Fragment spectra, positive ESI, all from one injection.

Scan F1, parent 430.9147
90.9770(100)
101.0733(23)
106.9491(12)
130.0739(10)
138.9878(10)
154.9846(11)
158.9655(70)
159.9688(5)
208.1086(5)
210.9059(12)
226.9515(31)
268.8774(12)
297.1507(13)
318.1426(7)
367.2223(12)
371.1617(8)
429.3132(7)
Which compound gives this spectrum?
Reads as inorganic or metal-containing ion. Observed at 19.3 min.

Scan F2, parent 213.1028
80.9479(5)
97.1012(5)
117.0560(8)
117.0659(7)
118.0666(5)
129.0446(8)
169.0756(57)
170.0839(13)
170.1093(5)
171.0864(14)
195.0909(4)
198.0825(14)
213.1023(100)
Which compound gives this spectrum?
Ion C13H13N2O+, likely [M+H]+ of C13H12N2O; structure open. A better scan would help confirm this. Observed at 19.3 min.
Annotated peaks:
- m/z 129.0446 C8H5N2+
- m/z 169.0756 C11H9N2+
- m/z 170.0839 C11H10N2+•
- m/z 195.0909 C13H11N2+
- m/z 213.1023 C13H13N2O+ (precursor)
Candidates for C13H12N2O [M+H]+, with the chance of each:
- Harmine, COc1ccc2c(c1)[nH]c1c(C)nccc12 35%
- 6-Methoxyharman, COc1ccc2[nH]c3c(C)nccc3c2c1 8%
- something else 57%

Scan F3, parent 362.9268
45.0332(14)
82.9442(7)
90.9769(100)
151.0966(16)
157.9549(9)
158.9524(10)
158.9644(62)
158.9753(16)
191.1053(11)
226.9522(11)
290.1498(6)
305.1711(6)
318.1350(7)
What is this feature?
Probably not a sample metabolite as such: salt cluster ion, C2H9O10SNa6+. Observed at 19.3 min.

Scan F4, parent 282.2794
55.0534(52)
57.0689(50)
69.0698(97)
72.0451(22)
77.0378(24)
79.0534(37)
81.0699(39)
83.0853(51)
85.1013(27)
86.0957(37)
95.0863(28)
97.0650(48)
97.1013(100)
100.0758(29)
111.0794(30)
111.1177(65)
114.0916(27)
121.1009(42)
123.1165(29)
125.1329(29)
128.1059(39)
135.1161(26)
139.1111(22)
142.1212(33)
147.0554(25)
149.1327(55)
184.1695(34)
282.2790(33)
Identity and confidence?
Ion C18H36NO+, likely [M+H]+ of C18H35NO; structure open. Observed at 19.3 min.
Annotated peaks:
- m/z 55.0534 C4H7+
- m/z 69.0698 C5H9+
- m/z 72.0451 C3H6NO+
- m/z 77.0378 C6H5+
- m/z 79.0534 C6H7+
- m/z 81.0699 C6H9+
- m/z 83.0853 C6H11+
- m/z 85.1013 C6H13+
- m/z 86.0957 C5H12N+
- m/z 95.0863 C7H11+
- m/z 97.0650 C6H9O+
- m/z 97.1013 C7H13+
- m/z 100.0758 C5H10NO+
- m/z 111.1177 C8H15+
- m/z 114.0916 C6H12NO+
- m/z 121.1009 C9H13+
- m/z 123.1165 C9H15+
- m/z 125.1329 C9H17+
- m/z 135.1161 C10H15+
- m/z 139.1111 C9H15O+
- m/z 149.1327 C11H17+
- m/z 184.1695 C11H22NO+
- m/z 282.2790 C18H36NO+ (precursor)

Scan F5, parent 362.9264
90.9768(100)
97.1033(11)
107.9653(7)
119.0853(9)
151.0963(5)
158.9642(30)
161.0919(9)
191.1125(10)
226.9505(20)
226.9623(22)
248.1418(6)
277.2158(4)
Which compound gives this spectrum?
Reads as inorganic or metal-containing ion. Observed at 19.3 min.

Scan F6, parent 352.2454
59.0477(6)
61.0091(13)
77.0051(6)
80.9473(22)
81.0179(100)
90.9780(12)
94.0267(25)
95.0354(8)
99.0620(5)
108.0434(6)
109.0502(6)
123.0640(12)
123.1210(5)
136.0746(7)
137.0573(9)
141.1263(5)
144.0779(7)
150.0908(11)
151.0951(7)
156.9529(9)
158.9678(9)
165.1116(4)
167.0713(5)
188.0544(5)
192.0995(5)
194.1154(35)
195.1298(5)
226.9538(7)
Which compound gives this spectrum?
Ion C18H35NNaO4+, likely [M+Na]+ of C18H35NO4; structure open. A better scan would help confirm this. Observed at 19.3 min.
Annotated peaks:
- m/z 81.0179 CH5O4+
- m/z 94.0267 C3H5NNaO+
- m/z 109.0502 C3H9O4+
- m/z 137.0573 C6H10NaO2+
- m/z 150.0908 C9H12NO+
- m/z 165.1116 C7H17O4+
- m/z 167.0713 C9H11O3+
- m/z 192.0995 C9H15NNaO2+
- m/z 194.1154 C9H17NNaO2+
Candidates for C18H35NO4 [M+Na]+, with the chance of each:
- CCCCCCCCC1OOC(CCCCCCCC(N)=O)O1 (in silico) 11%
- something else 89%

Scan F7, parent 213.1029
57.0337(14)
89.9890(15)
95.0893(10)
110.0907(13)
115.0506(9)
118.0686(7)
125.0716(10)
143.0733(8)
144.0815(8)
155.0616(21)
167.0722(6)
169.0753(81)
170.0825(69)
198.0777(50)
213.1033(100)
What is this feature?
The ion is C13H13N2O+. A better scan would help confirm this. Observed at 19.3 min.

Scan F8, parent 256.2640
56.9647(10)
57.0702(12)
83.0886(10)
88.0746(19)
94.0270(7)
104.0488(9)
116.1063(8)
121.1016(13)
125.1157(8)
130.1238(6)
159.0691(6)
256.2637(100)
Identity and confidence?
Ion C16H34NO+, likely [M+H]+ of C16H33NO; structure open. Observed at 19.3 min.

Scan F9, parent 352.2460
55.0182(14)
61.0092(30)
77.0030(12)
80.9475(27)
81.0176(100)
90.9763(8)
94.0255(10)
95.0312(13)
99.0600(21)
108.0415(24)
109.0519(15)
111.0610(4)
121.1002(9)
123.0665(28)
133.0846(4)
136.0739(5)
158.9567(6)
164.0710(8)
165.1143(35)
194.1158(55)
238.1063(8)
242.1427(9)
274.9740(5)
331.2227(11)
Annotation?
Ion C18H35NNaO4+, likely [M+Na]+ of C18H35NO4; structure open. A better scan would help confirm this. Observed at 19.4 min.
Annotated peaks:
- m/z 55.0182 C3H3O+
- m/z 81.0176 CH5O4+
- m/z 94.0255 C3H5NNaO+
- m/z 108.0415 C4H7NNaO+
- m/z 109.0519 C6H7NO+•
- m/z 136.0739 C6H11NNaO+
- m/z 165.1143 C10H15NO+•
- m/z 194.1158 C9H17NNaO2+
Candidates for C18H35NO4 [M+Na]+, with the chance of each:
- CCCCCCCCC1OOC(CCCCCCCC(N)=O)O1 (in silico) 14%
- something else 86%

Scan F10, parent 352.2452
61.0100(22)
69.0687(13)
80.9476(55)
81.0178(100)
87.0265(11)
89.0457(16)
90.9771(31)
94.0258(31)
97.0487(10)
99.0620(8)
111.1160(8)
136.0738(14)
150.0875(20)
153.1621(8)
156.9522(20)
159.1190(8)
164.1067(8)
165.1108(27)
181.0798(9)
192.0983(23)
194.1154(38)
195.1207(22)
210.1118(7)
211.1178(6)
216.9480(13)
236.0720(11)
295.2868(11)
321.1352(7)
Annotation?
Best ion formula, uncertain: C18H35NNaO4+. A better scan would help confirm this. Observed at 19.4 min.

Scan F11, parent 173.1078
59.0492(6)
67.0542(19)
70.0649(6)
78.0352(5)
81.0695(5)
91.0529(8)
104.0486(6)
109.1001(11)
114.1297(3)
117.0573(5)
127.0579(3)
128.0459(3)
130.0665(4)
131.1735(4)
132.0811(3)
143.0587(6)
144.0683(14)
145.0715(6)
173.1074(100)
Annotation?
Best ion formula, uncertain: C11H13N2+. Observed at 19.4 min.

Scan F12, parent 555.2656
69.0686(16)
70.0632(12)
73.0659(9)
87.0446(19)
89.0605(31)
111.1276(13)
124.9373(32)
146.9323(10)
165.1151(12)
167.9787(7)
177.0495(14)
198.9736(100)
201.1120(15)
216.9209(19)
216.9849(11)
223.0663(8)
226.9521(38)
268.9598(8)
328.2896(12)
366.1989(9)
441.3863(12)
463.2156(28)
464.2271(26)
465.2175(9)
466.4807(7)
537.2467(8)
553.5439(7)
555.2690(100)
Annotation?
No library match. No confident formula. By mass alone: 89.0605 C4H9O2+, 87.0446 C4H7O2+. Commonly read as 89.0605 (polyethylene glycol unit), though other structures fit. Observed at 19.4 min.

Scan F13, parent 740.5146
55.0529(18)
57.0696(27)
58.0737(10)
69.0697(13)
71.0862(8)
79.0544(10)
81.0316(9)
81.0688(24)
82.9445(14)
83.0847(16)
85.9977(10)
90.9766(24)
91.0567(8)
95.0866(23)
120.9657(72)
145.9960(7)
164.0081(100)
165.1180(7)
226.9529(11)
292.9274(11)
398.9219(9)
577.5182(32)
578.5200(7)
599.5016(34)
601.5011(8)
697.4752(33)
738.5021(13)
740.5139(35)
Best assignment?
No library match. No confident formula. By mass alone: 79.0544 C6H7+, 71.0862 C5H11+, 69.0697 C5H9+, 57.0696 C4H9+. Observed at 19.5 min.

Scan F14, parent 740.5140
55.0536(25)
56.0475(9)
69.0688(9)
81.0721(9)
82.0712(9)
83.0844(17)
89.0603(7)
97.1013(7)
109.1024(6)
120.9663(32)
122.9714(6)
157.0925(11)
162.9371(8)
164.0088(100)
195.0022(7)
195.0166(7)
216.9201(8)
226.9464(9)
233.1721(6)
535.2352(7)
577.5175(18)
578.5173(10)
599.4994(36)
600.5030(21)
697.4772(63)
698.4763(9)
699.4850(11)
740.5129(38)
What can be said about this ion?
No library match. No confident formula. By mass alone: 97.1013 C7H13+, 89.0603 C4H9O2+, 55.0536 C4H7+. Observed at 19.5 min.

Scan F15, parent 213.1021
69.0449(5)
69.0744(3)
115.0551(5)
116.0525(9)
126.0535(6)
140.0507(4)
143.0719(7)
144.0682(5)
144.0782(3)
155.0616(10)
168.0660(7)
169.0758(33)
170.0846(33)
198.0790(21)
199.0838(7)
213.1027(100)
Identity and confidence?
Ion C13H13N2O+, likely [M+H]+ of C13H12N2O; structure open. A better scan would help confirm this. Observed at 19.5 min.
Annotated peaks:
- m/z 69.0449 C3H5N2+
- m/z 115.0551 C9H7+
- m/z 144.0682 C9H8N2+•
- m/z 169.0758 C11H9N2+
- m/z 170.0846 C11H10N2+•
- m/z 198.0790 C12H10N2O+•
- m/z 213.1027 C13H13N2O+ (precursor)
Candidates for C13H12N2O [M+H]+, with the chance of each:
- Harmine, COc1ccc2c(c1)[nH]c1c(C)nccc12 39%
- 6-Methoxyharman, COc1ccc2[nH]c3c(C)nccc3c2c1 11%
- something else 50%

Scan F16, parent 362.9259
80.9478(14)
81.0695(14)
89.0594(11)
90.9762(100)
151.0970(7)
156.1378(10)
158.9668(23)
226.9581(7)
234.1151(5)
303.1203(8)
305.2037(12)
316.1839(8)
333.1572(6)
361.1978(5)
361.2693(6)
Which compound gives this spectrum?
Probably not a sample metabolite as such: salt cluster ion, C5H5O10Na6+. A better scan would help confirm this. Observed at 19.5 min.

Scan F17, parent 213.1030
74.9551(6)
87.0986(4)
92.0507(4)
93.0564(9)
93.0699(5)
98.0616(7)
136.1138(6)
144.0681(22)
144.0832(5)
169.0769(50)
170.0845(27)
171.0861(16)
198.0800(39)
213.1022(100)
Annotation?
[M+H]+ of C13H12N2O; best candidate, uncertain: Harmine, COc1ccc2c(c1)[nH]c1c(C)nccc12. A better scan would help confirm this. Observed at 19.5 min.
Annotated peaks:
- m/z 93.0699 C7H9+
- m/z 144.0681 C9H8N2+•
- m/z 169.0769 C11H9N2+
- m/z 170.0845 C11H10N2+•
- m/z 213.1022 C13H13N2O+ (precursor)
Candidates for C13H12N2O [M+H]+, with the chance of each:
- Harmine, COc1ccc2c(c1)[nH]c1c(C)nccc12 63%
- 4-Methoxy-1-methyl-9h-pyrido[3,4-b]indole, COc1cnc(C)c2[nH]c3ccccc3c12 11%
- 6-Methoxyharman, COc1ccc2[nH]c3c(C)nccc3c2c1 7%
- something else 19%

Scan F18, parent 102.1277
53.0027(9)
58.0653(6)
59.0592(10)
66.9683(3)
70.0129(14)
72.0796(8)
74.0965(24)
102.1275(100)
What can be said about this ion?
The ion is C6H16N+. A better scan would help confirm this. Observed at 19.5 min.

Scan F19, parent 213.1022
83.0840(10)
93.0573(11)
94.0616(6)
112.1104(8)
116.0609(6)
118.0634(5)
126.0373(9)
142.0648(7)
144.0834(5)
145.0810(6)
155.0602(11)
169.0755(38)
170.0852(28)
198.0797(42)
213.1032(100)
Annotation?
Ion C13H13N2O+, likely [M+H]+ of C13H12N2O; structure open. A better scan would help confirm this. Observed at 19.5 min.
Annotated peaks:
- m/z 93.0573 C6H7N+•
- m/z 142.0648 C10H8N+
- m/z 155.0602 C10H7N2+
- m/z 169.0755 C11H9N2+
- m/z 198.0797 C12H10N2O+•
- m/z 213.1032 C13H13N2O+ (precursor)
Candidates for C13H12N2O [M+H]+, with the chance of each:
- Harmine, COc1ccc2c(c1)[nH]c1c(C)nccc12 39%
- 6-Methoxyharman, COc1ccc2[nH]c3c(C)nccc3c2c1 12%
- 7-methoxy-1-methyl-2H-pyrido[3,4-b]indole, COc1ccc2c3cc[nH]c(C)c-3nc2c1 5%
- something else 44%

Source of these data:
Organism or sample type: Pseudomonas aeruginosa
Instrument: timsTOF Pro
Strain: isolate ZG8510487
Extract: methanol
Medium: LB medium
Time: grown to OD600 about 2
Method: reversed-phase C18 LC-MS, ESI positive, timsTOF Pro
Material: bacterial cell pellet
Dataset: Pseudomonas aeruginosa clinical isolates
